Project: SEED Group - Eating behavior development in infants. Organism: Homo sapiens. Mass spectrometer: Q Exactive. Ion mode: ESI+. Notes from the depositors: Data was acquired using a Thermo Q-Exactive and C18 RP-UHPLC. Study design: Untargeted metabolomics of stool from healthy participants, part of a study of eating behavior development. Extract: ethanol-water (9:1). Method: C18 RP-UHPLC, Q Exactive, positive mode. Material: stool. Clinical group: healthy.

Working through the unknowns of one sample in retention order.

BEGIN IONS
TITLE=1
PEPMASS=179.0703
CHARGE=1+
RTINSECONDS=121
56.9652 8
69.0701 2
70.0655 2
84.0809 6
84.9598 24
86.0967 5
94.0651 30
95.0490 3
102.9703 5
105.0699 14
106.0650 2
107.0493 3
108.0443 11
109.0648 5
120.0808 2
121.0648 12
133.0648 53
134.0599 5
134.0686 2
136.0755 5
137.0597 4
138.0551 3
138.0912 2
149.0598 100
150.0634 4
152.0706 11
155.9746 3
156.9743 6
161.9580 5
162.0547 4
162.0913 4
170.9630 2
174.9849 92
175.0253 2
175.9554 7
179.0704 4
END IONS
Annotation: Likely formula C10H10O3 ([M+H]+, ion C10H11O3+). Estimated probability 0.78.
Fragment ions: m/z 105.0699 C8H9+ loss of C2H2O3; m/z 109.0648 C7H9O+ loss of C3H2O2; m/z 121.0648 C8H9O+ loss of C2H2O2; m/z 133.0648 C9H9O+ loss of CH2O2; m/z 149.0598 C9H9O2+ loss of CH2O; m/z 179.0704 precursor

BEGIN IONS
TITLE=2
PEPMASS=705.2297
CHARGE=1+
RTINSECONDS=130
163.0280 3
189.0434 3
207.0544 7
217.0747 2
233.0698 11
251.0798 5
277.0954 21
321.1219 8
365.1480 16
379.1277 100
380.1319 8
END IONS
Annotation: Candidate ion formulas, none certain: C33H38FN2O14+, score 0.86. If C33H38FN2O14+: assigned ions: 379.1277 C21H19N2O5+, 207.0544 C13H7N2O+.

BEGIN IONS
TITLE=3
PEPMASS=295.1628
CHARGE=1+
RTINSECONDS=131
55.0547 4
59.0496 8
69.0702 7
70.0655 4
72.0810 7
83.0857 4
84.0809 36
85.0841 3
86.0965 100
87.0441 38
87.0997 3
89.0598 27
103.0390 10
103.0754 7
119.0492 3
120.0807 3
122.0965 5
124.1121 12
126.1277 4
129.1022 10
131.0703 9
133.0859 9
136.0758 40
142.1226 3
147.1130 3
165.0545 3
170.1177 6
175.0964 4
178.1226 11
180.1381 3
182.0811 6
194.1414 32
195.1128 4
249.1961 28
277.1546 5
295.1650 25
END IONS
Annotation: By mass alone: 170.1177 C9H16NO2+, 131.0703 C6H11O3+, 129.1022 C6H13N2O+, 124.1121 C8H14N+, 103.0754 C5H11O2+, 103.0390 C4H7O3+, 89.0598 C4H9O2+, 87.0441 C4H7O2+, 86.0965 C5H12N+, 84.0809 C5H10N+, 72.0810 C4H10N+, 69.0702 C5H9+, 59.0496 C3H7O+. Often a marker: 89.0598 (polyethylene glycol unit), 86.0965 (leucine or isoleucine immonium), 84.0809 (lysine or pipecolate immonium); isomers are possible. Candidate ion formulas, none certain: C13H24N2NaO4+, score 0.13.

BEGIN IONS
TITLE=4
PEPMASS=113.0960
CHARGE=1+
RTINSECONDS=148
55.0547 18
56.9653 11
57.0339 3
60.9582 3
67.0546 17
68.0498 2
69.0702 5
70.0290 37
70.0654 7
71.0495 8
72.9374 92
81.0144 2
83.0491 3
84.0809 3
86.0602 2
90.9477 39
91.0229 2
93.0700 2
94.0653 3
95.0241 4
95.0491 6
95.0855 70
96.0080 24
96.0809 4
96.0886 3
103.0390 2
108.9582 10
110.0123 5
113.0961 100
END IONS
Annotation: Likely formula C7H12O ([M+H]+, ion C7H13O+).

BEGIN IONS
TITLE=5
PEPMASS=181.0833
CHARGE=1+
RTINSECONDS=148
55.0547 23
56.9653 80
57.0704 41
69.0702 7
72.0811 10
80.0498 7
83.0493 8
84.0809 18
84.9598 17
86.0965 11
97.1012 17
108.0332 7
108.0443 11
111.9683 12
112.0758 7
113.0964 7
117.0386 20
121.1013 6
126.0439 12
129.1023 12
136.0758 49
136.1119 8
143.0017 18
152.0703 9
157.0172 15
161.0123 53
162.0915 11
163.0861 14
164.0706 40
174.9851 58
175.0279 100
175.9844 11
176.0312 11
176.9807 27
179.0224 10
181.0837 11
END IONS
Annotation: By mass alone: 136.0758 C8H10NO+, 113.0964 C7H13O+, 112.0758 C6H10NO+, 108.0443 C6H6NO+, 97.1012 C7H13+, 83.0493 C5H7O+, 69.0702 C5H9+, 57.0704 C4H9+, 55.0547 C4H7+. Often a marker: 136.0758 (tyrosine immonium); isomers are possible.

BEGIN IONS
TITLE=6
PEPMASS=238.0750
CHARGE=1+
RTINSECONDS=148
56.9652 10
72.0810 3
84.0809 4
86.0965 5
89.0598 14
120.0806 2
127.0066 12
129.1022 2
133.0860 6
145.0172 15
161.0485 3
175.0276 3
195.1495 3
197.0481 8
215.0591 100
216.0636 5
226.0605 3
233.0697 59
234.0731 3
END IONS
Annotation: Reads as metal adduct ion. Estimated probability 0.54.

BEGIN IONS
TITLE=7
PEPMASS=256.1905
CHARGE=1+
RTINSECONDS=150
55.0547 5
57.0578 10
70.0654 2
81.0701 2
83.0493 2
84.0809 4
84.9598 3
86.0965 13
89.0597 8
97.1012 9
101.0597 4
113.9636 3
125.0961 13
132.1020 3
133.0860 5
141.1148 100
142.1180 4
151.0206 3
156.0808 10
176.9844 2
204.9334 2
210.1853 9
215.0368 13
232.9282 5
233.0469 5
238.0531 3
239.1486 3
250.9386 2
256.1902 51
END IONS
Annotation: Ion formula probably C14H26NO3+. Likely class: Carboxylic acids and derivatives. Estimated probability 0.78.
Fragment ions: m/z 55.0547 C4H7+; m/z 86.0965 C5H12N+; m/z 97.1012 C7H13+; m/z 101.0597 C5H9O2+; m/z 125.0961 C8H13O+; m/z 210.1853 C13H24NO+ loss of CH2O2; m/z 256.1902 precursor

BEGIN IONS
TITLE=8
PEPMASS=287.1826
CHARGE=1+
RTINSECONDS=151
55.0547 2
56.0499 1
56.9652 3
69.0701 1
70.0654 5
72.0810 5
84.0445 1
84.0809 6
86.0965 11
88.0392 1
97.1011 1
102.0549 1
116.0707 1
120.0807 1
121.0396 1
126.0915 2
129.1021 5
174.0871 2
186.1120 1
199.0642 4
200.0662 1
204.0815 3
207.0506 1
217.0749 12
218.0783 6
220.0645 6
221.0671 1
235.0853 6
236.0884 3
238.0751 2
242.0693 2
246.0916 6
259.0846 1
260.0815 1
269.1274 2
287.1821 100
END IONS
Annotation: By mass alone: 174.0871 C6H12N3O3+, 129.1021 C6H13N2O+, 126.0915 C7H12NO+, 120.0807 C8H10N+, 97.1011 C7H13+, 86.0965 C5H12N+, 84.0809 C5H10N+, 84.0445 C4H6NO+, 72.0810 C4H10N+, 70.0654 C4H8N+, 69.0701 C5H9+, 56.0499 C3H6N+, 55.0547 C4H7+. Often a marker: 86.0965 (leucine or isoleucine immonium), 84.0809 (lysine or pipecolate immonium), 70.0654 (proline immonium); isomers are possible.

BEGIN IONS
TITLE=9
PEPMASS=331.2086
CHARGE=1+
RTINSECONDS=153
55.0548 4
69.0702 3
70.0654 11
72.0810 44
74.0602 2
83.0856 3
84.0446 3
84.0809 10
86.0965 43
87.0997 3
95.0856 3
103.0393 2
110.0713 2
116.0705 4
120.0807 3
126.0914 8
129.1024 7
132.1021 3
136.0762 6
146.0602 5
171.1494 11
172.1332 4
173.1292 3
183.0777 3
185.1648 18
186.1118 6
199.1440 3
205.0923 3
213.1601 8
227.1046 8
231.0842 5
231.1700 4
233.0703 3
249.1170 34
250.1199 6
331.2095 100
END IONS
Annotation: By mass alone: 172.1332 C9H18NO2+, 171.1494 C9H19N2O+, 129.1024 C6H13N2O+, 126.0914 C7H12NO+, 120.0807 C8H10N+, 116.0705 C5H10NO2+, 103.0393 C4H7O3+, 95.0856 C7H11+, 86.0965 C5H12N+, 84.0809 C5H10N+, 84.0446 C4H6NO+, 83.0856 C6H11+, 72.0810 C4H10N+, 70.0654 C4H8N+, 69.0702 C5H9+, 55.0548 C4H7+. Often a marker: 86.0965 (leucine or isoleucine immonium), 84.0809 (lysine or pipecolate immonium), 70.0654 (proline immonium); isomers are possible.

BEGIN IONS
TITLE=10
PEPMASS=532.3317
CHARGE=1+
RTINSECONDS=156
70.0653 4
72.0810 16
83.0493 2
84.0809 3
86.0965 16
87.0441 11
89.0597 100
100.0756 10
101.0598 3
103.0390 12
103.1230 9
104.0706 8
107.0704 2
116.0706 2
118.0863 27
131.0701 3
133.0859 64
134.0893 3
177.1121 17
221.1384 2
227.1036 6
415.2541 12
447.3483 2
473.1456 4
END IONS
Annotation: Ion formula probably C23H50NO12+. This ion alone may not settle the call. Estimated probability 0.63.
Fragment ions: m/z 72.0810 C4H10N+; m/z 86.0965 C5H12N+; m/z 87.0441 C4H7O2+; m/z 89.0597 C4H9O2+; m/z 100.0756 C5H10NO+; m/z 103.0390 C4H7O3+; m/z 104.0706 C4H10NO2+; m/z 118.0863 C5H12NO2+; m/z 177.1121 C8H17O4+; m/z 415.2541 C18H39O10+

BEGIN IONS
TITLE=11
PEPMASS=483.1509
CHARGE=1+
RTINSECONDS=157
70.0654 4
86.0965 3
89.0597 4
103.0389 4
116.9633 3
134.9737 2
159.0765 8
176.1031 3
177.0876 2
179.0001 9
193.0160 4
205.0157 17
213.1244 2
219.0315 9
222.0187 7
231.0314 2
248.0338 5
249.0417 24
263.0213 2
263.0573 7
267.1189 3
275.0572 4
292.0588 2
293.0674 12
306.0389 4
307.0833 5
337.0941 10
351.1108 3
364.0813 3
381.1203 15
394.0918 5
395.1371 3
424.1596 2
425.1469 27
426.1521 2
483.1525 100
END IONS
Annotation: Reads as iron adduct ion (FeC18H35O11+). Estimated probability 0.55.

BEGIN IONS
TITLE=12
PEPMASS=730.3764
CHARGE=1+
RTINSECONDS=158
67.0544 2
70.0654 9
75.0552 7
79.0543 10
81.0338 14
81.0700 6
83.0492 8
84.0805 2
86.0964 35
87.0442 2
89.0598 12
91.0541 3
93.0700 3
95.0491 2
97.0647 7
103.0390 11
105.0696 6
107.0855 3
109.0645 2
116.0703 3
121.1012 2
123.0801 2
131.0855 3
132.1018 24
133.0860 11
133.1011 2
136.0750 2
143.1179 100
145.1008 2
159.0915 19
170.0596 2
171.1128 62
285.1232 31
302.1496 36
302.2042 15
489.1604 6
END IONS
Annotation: Ion formula probably C35H52N7O10+. Estimated probability 0.59.
Fragment ions: m/z 70.0654 C4H8N+; m/z 75.0552 C2H7N2O+; m/z 79.0543 C6H7+; m/z 81.0338 C5H5O+; m/z 81.0700 C6H9+; m/z 83.0492 C5H7O+; m/z 86.0964 C5H12N+; m/z 97.0647 C6H9O+; m/z 103.0390 C4H7O3+; m/z 105.0696 C8H9+; m/z 132.1018 C6H14NO2+; m/z 143.1179 C7H15N2O+; m/z 159.0915 C10H11N2+; m/z 171.1128 C8H15N2O2+; m/z 285.1232 C16H17N2O3+; m/z 302.1496 C16H20N3O3+; m/z 302.2042 C23H26+•; m/z 489.1604 C22H25N4O9+

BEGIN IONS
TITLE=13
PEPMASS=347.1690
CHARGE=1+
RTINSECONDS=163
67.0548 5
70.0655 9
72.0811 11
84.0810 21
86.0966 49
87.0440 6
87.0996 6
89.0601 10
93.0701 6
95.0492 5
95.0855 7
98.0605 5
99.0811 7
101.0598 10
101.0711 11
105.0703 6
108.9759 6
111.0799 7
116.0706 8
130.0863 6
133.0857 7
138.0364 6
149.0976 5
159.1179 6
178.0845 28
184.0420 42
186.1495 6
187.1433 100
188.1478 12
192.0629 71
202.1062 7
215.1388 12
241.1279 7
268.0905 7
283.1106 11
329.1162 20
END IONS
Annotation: By mass alone: 130.0863 C6H12NO2+, 116.0706 C5H10NO2+, 105.0703 C8H9+, 101.0711 C4H9N2O+, 101.0598 C5H9O2+, 99.0811 C6H11O+, 95.0855 C7H11+, 95.0492 C6H7O+, 93.0701 C7H9+, 89.0601 C4H9O2+, 87.0440 C4H7O2+, 86.0966 C5H12N+, 84.0810 C5H10N+, 72.0811 C4H10N+, 70.0655 C4H8N+. Often a marker: 86.0966 (leucine or isoleucine immonium), 84.0810 (lysine or pipecolate immonium); isomers are possible.

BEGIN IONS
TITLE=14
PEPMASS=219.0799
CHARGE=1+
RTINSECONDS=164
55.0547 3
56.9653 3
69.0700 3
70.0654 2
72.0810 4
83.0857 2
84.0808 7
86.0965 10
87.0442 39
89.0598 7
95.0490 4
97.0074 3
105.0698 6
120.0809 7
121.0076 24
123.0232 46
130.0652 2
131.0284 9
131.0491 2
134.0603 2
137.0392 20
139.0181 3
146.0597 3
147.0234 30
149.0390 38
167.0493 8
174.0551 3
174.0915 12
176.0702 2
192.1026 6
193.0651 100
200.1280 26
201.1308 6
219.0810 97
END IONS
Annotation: By mass alone: 105.0698 C8H9+, 89.0598 C4H9O2+, 87.0442 C4H7O2+, 86.0965 C5H12N+, 84.0808 C5H10N+.

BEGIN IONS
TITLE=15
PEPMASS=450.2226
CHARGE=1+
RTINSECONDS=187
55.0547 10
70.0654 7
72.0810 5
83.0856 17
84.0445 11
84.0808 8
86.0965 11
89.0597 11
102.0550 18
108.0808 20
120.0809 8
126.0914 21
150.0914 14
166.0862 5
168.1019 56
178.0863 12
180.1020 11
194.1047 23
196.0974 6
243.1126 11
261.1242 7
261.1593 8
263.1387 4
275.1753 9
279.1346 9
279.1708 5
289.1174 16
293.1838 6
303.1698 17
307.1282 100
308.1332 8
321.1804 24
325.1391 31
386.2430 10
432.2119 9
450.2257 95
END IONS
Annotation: Ion formula probably C22H32N3O7+. This scan alone may not settle the call. Estimated probability 0.70.
Fragment ions: m/z 55.0547 C4H7+; m/z 70.0654 C4H8N+; m/z 72.0810 C4H10N+; m/z 83.0856 C6H11+; m/z 84.0445 C4H6NO+; m/z 84.0808 C5H10N+; m/z 86.0965 C5H12N+; m/z 89.0597 C4H9O2+; m/z 102.0550 C4H8NO2+; m/z 108.0808 C7H10N+; m/z 120.0809 C8H10N+; m/z 126.0914 C7H12NO+; m/z 150.0914 C9H12NO+; m/z 166.0862 C9H12NO2+; m/z 168.1019 C9H14NO2+; m/z 178.0863 C10H12NO2+; m/z 180.1020 C10H14NO2+; m/z 194.1047 C10H14N2O2+•; m/z 196.0974 C10H14NO3+; m/z 243.1126 C14H15N2O2+; m/z 261.1242 C14H17N2O3+; m/z 261.1593 C15H21N2O2+; m/z 263.1387 C14H19N2O3+; m/z 275.1753 C16H23N2O2+; m/z 279.1346 C14H19N2O4+; m/z 279.1708 C15H23N2O3+; m/z 289.1174 C15H17N2O4+; m/z 303.1698 C17H23N2O3+; m/z 307.1282 C15H19N2O5+; m/z 321.1804 C17H25N2O4+; m/z 325.1391 C15H21N2O6+; m/z 432.2119 C22H30N3O6+ loss of H2O; m/z 450.2257 precursor
